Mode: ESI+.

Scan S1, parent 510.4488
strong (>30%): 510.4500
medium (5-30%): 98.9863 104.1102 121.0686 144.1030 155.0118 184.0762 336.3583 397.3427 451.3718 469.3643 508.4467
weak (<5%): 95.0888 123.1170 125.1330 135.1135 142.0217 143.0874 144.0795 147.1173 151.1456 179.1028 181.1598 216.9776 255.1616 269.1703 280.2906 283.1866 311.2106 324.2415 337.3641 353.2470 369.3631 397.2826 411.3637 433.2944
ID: Low-mass fragments fit 147.1173 C11H15+, 144.1030 C7H14NO2+, 125.1330 C9H17+, 123.1170 C9H15+. No formula scored well. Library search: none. Eluted at 434 s.

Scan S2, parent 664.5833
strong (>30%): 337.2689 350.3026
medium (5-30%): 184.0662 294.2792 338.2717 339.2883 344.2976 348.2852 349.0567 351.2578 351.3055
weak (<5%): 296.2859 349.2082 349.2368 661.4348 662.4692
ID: Tentative composition C39H79NNaO5+. Eluted at 440 s.
Annotated peaks: 337.2689: C19H38NaO3+ | 344.2976: C23H38NO+ | 348.2852: C20H39NNaO2+

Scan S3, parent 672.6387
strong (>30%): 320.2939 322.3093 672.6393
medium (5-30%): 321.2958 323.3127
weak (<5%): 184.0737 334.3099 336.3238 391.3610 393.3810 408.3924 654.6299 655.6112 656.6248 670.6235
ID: Tentative formulas, best first: C43H82N3O2+ (73% of fragment height). If right, neutral C43H81N3O2, [M+H]+. If C43H82N3O2+: peaks explained: 655.6112 C43H79N2O2+, 654.6299 C43H80N3O+, 408.3924 C25H50N3O+, 393.3810 C25H49N2O+, 391.3610 C26H47O2+, 336.3238 C22H42NO+, 334.3099 C22H40NO+, 322.3093 C21H40NO+, 320.2939 C21H38NO+. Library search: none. Eluted at 459 s.

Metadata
Source given for the study: animalia
Acquired on: maXis
Preparation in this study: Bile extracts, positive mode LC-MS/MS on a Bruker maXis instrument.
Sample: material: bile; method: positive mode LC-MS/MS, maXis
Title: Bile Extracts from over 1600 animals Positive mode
